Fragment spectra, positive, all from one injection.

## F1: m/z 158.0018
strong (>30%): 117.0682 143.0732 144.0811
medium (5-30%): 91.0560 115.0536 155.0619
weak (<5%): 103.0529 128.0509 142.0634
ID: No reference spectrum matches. No confident formula. Observed at 3.1 min.

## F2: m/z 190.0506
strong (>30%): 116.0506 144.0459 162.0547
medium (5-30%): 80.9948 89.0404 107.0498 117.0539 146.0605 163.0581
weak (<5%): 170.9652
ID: Ion formula probably C10H8NO3+. Another ion of the same compound would help confirm this. (p = 0.86). Observed at 3.2 min.
Fragment ions: 107.0498 C7H7O+ (C3HNO2 lost); 116.0506 C8H6N+ (C2H2O3 lost); 146.0605 C9H8NO+ (CO2 lost); 162.0547 C9H8NO2+ (CO lost)

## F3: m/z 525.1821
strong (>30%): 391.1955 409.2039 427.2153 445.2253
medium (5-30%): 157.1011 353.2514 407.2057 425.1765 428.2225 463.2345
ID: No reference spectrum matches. No confident formula. Neutral losses: SO3 to 445.2253. Fragments with one fitting formula: 157.1011 C12H13+. Observed at 4.9 min.

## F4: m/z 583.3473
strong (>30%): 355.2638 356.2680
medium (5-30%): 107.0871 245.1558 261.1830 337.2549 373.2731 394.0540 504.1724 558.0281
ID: Ion formula probably C31H51O10+. Class: Steroids and steroid derivatives. (p = 0.72). Observed at 5.5 min.
Fragment ions: 355.2638 C24H35O2+; 373.2731 C24H37O3+

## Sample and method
Sample origin: Acinonyx jubatus
Mass spectrometer: maXis
Run details: health: healthy; time: DAY 20; material: feces; method: C18 positive ESI maXis
Dataset: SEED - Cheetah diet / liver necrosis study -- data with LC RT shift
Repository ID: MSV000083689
